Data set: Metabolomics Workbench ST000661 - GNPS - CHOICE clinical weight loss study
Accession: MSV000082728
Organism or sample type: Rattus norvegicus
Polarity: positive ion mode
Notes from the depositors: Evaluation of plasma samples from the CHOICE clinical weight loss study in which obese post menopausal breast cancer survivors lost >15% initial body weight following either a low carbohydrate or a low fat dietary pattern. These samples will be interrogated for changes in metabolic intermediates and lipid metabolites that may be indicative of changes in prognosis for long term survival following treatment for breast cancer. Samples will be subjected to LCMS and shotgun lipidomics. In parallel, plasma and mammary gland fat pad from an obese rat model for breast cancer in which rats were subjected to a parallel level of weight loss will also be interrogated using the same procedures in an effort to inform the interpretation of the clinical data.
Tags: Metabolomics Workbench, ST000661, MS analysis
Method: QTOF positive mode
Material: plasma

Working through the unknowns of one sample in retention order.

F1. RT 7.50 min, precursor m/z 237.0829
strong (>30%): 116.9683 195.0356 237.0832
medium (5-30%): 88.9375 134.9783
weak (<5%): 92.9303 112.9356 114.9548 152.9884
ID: Likely calcium adduct ion: CaC8H21O3S+. (p = 0.93)

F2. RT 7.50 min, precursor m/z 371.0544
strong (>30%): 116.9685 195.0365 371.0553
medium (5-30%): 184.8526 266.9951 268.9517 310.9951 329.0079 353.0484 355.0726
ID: Reads as metal adduct ion. (p = 0.78)

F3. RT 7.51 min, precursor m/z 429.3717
strong (>30%): 165.0911 [C10H13O2+] 429.3740 [precursor]
medium (5-30%): 137.0966 [C9H13O+] 156.9957 159.0820 193.0227 195.0375 205.1214 235.0794 411.3744
ID: Likely formula C29H48O2 ([M+H]+, ion C29H49O2+). This scan alone may not settle the call. (p = 0.77).
Candidates for C29H48O2 [M+H]+, with the chance of each: Cc1c(C)c2c(c(C)c1O)CCC(C)(C=CCC(C)CCCC(C)CCCC(C)C)O2 0.23; C=C(C)C(CCC(C)CCCC(C)C)CCC1(C)CCc2c(C)c(O)c(C)c(C)c2O1 0.03; none of these 0.74

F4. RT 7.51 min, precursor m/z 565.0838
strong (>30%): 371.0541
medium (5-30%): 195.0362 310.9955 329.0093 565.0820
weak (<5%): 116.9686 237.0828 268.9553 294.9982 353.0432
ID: Candidate ion formulas, none certain: C16H27N2O16P2+ (94% of fragment height).

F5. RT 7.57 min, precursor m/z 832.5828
strong (>30%): 832.5816 [precursor]
medium (5-30%): 649.5150 773.5090 [C43H75NaO8P+ (loss of C3H9N)]
weak (<5%): 146.9809 184.0736 627.5380 774.6328 829.9357 829.9645
ID: Likely formula C46H84NO8P ([M+Na]+, ion C46H84NNaO8P+). Likely class: Glycerophospholipids. (p = 0.80)

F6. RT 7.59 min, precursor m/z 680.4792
strong (>30%): 607.3901 [C38H56O4P+ (loss of C4H11N)] 663.4532 [C42H64O4P+ (loss of NH3)]
medium (5-30%): 439.2029 [C26H32O4P+] 495.2654 [C30H40O4P+] 551.3276 [C34H48O4P+] 680.4792 [precursor]
weak (<5%): 383.1406
ID: Likely Tris(2,4-di-tert-butylphenyl)phosphate, CC(C)(C)c1ccc(OP(=O)(Oc2ccc(C(C)(C)C)cc2C(C)(C)C)Oc2ccc(C(C)(C)C)cc2C(C)(C)C)c(C(C)(C)C)c1 (C42H63O4P, [M+NH4]+). (p = 0.73).
Candidates for C42H63O4P [M+NH4]+, with the chance of each: Tris(2,4-di-tert-butylphenyl)phosphate, CC(C)(C)c1ccc(OP(=O)(Oc2ccc(C(C)(C)C)cc2C(C)(C)C)Oc2ccc(C(C)(C)C)cc2C(C)(C)C)c(C(C)(C)C)c1 0.73; tris(3,5-ditert-butylphenyl) phosphate, CC(C)(C)c1cc(OP(=O)(Oc2cc(C(C)(C)C)cc(C(C)(C)C)c2)Oc2cc(C(C)(C)C)cc(C(C)(C)C)c2)cc(C(C)(C)C)c1 0.04; none of these 0.23

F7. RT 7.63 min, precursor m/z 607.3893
strong (>30%): 495.2670 [C30H40O4P+] 551.3301 [C34H48O4P+ (loss of C4H8)] 607.3905 [precursor]
medium (5-30%): 327.0826 383.1436 439.2057 [C26H32O4P+] 605.4931
weak (<5%): 217.0219 551.3621
ID: Likely formula C38H55O4P ([M+H]+, ion C38H56O4P+). (p = 0.86).
Candidates for C38H55O4P [M+H]+, with the chance of each: CC(C)(C)c1ccc(OP(=O)(Oc2ccc(C(C)(C)C)cc2C(C)(C)C)Oc2ccc(C(C)(C)C)cc2C(C)(C)C)cc1 (in silico) 0.16; (2-tert-butylphenyl) bis(2,4-ditert-butylphenyl) phosphate, CC(C)(C)c1ccc(OP(=O)(Oc2ccccc2C(C)(C)C)Oc2ccc(C(C)(C)C)cc2C(C)(C)C)c(C(C)(C)C)c1 0.04; none of these 0.80

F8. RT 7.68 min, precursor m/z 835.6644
strong (>30%): 835.6669 [precursor]
medium (5-30%): 652.6005 776.5934 [C44H84NNaO6P+ (loss of C3H9N)]
ID: [M+Na]+ of SM 42:2;O2, C47H93N2O6P. (p = 0.99)

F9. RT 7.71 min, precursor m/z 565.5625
strong (>30%): 565.5642 [precursor]
medium (5-30%): 281.2940 [C18H37N2+] 282.2786 [C18H36NO+] 299.3060 [C18H39N2O+] 309.3269 [C20H41N2+] 310.3102 [C20H40NO+] 327.3356 371.0443
weak (<5%): 282.2964 329.0068
ID: Likely N-[2-(hexadecanoylamino)ethyl]octadecanamide, CCCCCCCCCCCCCCCCCC(=O)NCCNC(=O)CCCCCCCCCCCCCCC or a close isomer (C36H72N2O2, [M+H]+). (p = 0.71).
Candidates for C36H72N2O2 [M+H]+, with the chance of each: N-[2-(hexadecanoylamino)ethyl]octadecanamide, CCCCCCCCCCCCCCCCCC(=O)NCCNC(=O)CCCCCCCCCCCCCCC 0.71; none of these 0.29

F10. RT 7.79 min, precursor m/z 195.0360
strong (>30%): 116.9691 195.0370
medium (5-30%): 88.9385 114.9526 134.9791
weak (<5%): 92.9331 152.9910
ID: Reads as inorganic or metal-containing ion. (p = 0.80)

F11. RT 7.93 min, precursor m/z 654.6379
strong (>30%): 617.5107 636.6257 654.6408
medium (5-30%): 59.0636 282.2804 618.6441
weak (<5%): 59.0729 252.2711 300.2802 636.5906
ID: Composition C41H84NO4+; not identified further. This scan alone may not settle the call.

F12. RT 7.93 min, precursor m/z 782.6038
strong (>30%): 184.0738 [C5H15NO4P+] 641.5859 [C43H77O3+]
medium (5-30%): 391.3212 [C25H43O3+]
weak (<5%): 264.2694 363.2945 392.2967 420.3240 577.5137 618.5160 723.5190
ID: Ion formula probably C45H85NO7P+. Likely class: Glycerophospholipids. This scan alone may not settle the call. (p = 0.83)

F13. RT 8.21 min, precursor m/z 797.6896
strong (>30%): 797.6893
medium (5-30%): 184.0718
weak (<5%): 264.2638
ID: Ion formula probably C47H94N2O5P+. This scan alone may not settle the call.

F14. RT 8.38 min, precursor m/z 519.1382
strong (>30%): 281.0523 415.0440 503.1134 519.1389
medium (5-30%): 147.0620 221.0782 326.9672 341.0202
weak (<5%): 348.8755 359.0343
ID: Reads as siloxane background ion. (p = 0.95)

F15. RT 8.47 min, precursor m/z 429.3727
strong (>30%): 165.0908 [C10H13O2+] 429.3730 [precursor]
medium (5-30%): 116.9682 195.0358 235.0672 371.0515
weak (<5%): 163.1133 177.0911 [C11H13O2+] 219.1379 [C14H19O2+] 329.0129
ID: Composition C29H49O2+; not identified further. This scan alone may not settle the call. (p = 0.94)

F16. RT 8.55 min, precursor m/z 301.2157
strong (>30%): 301.2180 [precursor]
medium (5-30%): 115.0537 [C9H7+] 121.0657 [C8H9O+] 129.0707 [C10H9+] 131.0849 [C10H11+] 169.0842 171.1172 [C13H15+] 217.1613 240.9928 266.1867
ID: Ion formula probably C20H29O2+. (p = 0.84)

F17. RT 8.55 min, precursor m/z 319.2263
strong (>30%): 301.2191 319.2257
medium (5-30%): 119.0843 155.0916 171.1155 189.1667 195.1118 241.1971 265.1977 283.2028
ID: Composition C20H31O3+; not identified further.

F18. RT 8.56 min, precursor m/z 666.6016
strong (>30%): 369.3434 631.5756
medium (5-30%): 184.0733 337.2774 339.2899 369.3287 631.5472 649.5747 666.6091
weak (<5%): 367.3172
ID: Composition C41H80NO5+; not identified further. This scan alone may not settle the call.

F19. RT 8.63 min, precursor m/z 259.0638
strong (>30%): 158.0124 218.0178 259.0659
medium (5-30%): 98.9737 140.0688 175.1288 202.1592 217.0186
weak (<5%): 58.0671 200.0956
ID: Likely iron adduct ion: FeC13H17NO+. (p = 0.67)

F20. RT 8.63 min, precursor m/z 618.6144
strong (>30%): 264.2676 [C18H34N+] 618.6176 [precursor]
medium (5-30%): 282.2785 [C18H36NO+] 600.6083 [C41H78NO+ (loss of H2O)]
weak (<5%): 250.2524 [C17H32N+] 252.2677 [C17H34N+] 268.2711 278.2812 282.2982 354.3772
ID: Tentatively the lipid Cer 41:1;O2 (C41H81NO3, [M+H-H2O]+). This scan alone may not settle the call. (p = 0.57)

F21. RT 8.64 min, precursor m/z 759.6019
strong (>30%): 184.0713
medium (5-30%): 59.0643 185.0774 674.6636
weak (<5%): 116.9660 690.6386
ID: Ion formula probably C42H84N2O7P+. This scan alone may not settle the call.

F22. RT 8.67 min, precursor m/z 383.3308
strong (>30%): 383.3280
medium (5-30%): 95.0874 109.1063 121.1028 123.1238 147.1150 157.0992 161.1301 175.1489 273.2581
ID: Ion formula probably C27H43O+.

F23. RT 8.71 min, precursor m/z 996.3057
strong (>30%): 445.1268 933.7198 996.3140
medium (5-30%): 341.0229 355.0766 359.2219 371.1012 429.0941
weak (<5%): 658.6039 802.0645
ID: Reads as siloxane background ion. This scan alone may not settle the call. (p = 0.93)

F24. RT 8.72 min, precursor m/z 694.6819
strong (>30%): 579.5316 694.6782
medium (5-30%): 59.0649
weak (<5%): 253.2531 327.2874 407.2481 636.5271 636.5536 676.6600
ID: Reads as inorganic or metal-containing ion. (p = 0.80)

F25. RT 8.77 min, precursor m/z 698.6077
strong (>30%): 369.3521 [C27H45+] 634.6431
medium (5-30%): 147.1256 295.2370 348.2899 [C22H38NO2+] 370.3531 371.3521 [C23H47O3+] 581.5404 680.6519 681.5741
ID: Likely formula C45H76O4 ([M+NH4]+, ion C45H80NO4+). (p = 0.80)

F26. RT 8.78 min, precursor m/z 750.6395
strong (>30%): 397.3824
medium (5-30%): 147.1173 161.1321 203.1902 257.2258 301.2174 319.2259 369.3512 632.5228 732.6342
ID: Small ions: 161.1321 C12H17+, 147.1173 C11H15+.

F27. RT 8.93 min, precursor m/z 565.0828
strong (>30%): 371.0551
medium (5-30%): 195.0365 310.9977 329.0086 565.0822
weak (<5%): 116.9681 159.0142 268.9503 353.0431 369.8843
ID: Candidate ion formulas, none certain: C16H27N2O16P2+ (94% of fragment height).

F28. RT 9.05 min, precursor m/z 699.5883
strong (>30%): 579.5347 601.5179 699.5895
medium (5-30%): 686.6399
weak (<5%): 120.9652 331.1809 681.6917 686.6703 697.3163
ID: Reads as inorganic or metal-containing ion. This scan alone may not settle the call. (p = 0.77)

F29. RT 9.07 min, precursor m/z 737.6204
strong (>30%): 619.5092 [C42H67O3+] 737.6172 [precursor]
medium (5-30%): 432.2820 579.5330 [C37H71O4+] 702.5748 702.5880 720.5822
weak (<5%): 431.2889 507.3852 563.4449 [C38H59O3+]
ID: Ion formula probably C47H81N2O4+. This ion alone may not settle the call. (p = 0.80)

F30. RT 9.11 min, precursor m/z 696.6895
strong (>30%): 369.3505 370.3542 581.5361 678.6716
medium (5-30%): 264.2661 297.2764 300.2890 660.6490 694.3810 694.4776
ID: Ion formula probably C44H90NO4+. This scan alone may not settle the call.
